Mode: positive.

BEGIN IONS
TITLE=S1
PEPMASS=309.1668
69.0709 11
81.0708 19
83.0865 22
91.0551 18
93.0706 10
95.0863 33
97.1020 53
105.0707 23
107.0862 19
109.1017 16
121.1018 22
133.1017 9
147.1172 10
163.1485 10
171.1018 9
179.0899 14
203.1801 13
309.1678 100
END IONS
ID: Tentative composition C15H26NaO5+. Another ion of the same compound would help confirm this. Estimated probability 0.80. RT 810 s.

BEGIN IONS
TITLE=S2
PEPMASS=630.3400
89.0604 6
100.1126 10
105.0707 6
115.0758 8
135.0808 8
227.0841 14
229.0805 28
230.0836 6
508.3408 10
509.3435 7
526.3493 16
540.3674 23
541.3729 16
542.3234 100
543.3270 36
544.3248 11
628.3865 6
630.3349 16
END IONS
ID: Tentative composition C33H53KNO8+. Another ion of the same compound would help confirm this. RT 809 s.

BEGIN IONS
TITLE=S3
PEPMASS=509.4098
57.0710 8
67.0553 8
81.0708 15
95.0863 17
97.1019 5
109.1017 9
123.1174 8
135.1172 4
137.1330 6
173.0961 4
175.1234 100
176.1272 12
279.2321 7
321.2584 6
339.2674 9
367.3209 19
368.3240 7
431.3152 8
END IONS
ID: Assigned ions: 175.1234 C11H15N2+, 123.1174 C9H15+, 109.1017 C8H13+, 95.0863 C7H11+, 81.0708 C6H9+, 67.0553 C5H7+. Tentative composition C33H53N2O2+. Estimated probability 0.68. RT 807 s.

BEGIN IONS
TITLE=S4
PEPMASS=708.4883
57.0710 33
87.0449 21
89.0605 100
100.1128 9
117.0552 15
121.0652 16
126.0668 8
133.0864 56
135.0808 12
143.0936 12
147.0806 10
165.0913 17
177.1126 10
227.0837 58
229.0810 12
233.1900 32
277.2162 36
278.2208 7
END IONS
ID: Fragments: 277.2162 C18H29O2+, 233.1900 C16H25O+, 133.0864 C6H13O3+, 89.0605 C4H9O2+, 87.0449 C4H7O2+, 57.0710 C4H9+. [M+NH4]+ of C36H66O12; a weak lead is Octoxynol-11, CC(C)(C)CC(C)(C)c1ccc(OCCOCCOCCOCCOCCOCCOCCOCCOCCOCCOCCO)cc1 or something close to it. Estimated probability 0.50. RT 807 s.
Chance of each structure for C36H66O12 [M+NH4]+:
  Octoxynol-11, CC(C)(C)CC(C)(C)c1ccc(OCCOCCOCCOCCOCCOCCOCCOCCOCCOCCOCCO)cc1 (0.11)
  CCCCCCCCc1ccc(OCCOCCOCCOCCOCCOCCOCCOCCOCCOCCOCCO)cc1 (0.05)
  something else (0.84)

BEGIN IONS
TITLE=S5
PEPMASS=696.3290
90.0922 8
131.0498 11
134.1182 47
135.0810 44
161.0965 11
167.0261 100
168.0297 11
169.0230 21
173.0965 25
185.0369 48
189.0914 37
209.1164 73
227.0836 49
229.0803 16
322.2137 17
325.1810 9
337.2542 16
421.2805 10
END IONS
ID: Peaks explained: 227.0836 C12H16ClO2+, 185.0369 C9H10ClO2+, 167.0261 C9H8ClO+. Tentative composition C39H51ClNO8+. Estimated probability 0.85. RT 807 s.

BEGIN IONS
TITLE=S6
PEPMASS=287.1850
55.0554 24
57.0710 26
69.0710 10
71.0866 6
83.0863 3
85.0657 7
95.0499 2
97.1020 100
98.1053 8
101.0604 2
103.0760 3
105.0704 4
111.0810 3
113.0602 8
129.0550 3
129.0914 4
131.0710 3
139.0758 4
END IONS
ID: Fragment formulas: 113.0602 C6H9O2+, 97.1020 C7H13+, 85.0657 C5H9O+, 71.0866 C5H11+, 69.0710 C5H9+, 57.0710 C4H9+. Tentative composition C15H27O5+. Estimated probability 0.82. RT 810 s.

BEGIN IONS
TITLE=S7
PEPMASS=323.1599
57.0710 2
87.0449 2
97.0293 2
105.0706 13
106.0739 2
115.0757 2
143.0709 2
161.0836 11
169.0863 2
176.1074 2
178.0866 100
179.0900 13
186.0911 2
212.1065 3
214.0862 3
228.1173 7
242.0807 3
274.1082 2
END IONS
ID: Main product ions: 178.0866 C10H12NO2+, 105.0706 C8H9+. Likely formula C16H19NO5 ([M+NH4]+, ion C16H23N2O5+). Estimated probability 0.85. RT 809 s.

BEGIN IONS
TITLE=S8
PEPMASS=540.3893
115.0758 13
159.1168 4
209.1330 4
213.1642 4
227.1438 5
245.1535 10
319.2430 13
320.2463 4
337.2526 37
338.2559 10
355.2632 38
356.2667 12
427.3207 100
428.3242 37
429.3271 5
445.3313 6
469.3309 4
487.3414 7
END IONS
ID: Assigned ions: 427.3207 C28H43O3+, 115.0758 C6H11O2+. Likely formula C30H50O7 ([M+NH4]+, ion C30H54NO7+). RT 809 s.

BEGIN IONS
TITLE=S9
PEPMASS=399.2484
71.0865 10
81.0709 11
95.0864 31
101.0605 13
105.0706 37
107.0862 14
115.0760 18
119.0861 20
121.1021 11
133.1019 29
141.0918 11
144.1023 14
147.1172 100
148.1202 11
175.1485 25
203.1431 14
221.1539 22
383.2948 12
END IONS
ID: Tentative composition C20H35N2O6+. Another ion of the same compound would help confirm this. Estimated probability 0.81. RT 806 s.

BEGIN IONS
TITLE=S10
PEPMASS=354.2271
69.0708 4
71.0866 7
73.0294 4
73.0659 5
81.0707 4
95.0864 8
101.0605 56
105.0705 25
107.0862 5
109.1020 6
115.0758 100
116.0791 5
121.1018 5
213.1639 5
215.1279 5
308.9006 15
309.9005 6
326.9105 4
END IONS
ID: Main product ions: 115.0758 C6H11O2+, 109.1020 C8H13+, 105.0705 C8H9+, 101.0605 C5H9O2+, 95.0864 C7H11+, 71.0866 C5H11+. Likely formula C19H28O5 ([M+NH4]+, ion C19H32NO5+). Estimated probability 0.86. RT 807 s.

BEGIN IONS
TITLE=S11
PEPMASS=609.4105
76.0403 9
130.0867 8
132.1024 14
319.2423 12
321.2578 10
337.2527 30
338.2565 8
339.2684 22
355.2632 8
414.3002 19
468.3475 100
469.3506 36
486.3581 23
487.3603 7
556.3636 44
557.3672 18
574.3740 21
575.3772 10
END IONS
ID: Mass differences fit H2O + NH3 to 574.3740. Likely formula C33H53NO8 ([M+NH4]+, ion C33H57N2O8+). Estimated probability 0.81. RT 806 s.
Chance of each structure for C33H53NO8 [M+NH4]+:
  CC(CCC(=O)NCC(=O)O)C1CCC2C3CCC4CC(OC(=O)CCCCCC(=O)O)CCC4(C)C3CC(O)C12C (in silico) (0.05)
  CC(CCC(=O)NCC(=O)O)C1CCC2C3C(O)CC4CC(OC(=O)CCCCCC(=O)O)CCC4(C)C3CCC12C (in silico) (0.05)
  something else (0.90)

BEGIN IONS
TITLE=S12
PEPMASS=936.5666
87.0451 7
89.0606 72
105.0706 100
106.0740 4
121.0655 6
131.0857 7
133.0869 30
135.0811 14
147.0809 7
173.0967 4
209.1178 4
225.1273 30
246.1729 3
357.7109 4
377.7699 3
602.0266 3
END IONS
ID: Assigned ions: 133.0869 C6H13O3+, 105.0706 C8H9+, 89.0606 C4H9O2+. Tentative composition C50H82NO15+. Estimated probability 0.53. RT 806 s.

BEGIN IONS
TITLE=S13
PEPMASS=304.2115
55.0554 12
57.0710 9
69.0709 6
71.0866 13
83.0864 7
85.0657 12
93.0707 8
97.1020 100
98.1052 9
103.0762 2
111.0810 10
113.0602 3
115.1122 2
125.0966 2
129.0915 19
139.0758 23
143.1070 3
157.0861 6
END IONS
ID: Likely formula C15H26O5 ([M+NH4]+, ion C15H30NO5+). Estimated probability 0.86. RT 806 s.

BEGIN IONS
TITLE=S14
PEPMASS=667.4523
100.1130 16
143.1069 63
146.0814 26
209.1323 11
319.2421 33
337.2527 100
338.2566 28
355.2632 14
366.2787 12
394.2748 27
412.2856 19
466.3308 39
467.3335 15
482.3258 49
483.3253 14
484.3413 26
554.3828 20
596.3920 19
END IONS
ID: Small ions: 146.0814 C6H12NO3+, 143.1069 C8H15O2+, 100.1130 C6H14N+. Formula: undetermined. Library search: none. RT 810 s.

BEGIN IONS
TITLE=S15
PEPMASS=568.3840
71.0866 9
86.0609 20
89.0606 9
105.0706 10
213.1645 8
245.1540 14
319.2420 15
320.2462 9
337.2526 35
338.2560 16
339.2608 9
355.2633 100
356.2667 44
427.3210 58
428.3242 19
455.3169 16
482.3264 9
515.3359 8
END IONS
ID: Fragment formulas: 455.3169 C29H43O4+, 427.3210 C28H43O3+, 245.1540 C16H21O2+, 105.0706 C8H9+. Likely formula C31H50O8 ([M+NH4]+, ion C31H54NO8+). RT 808 s.

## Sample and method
Organism: Fusarium fujikuroi
Acquired on: Q Exactive
Treatment: unconditioned medium control
Material: culture extract
Medium: high-nitrogen ICI medium (60 mM NH4NO3)
Title: Fusarium
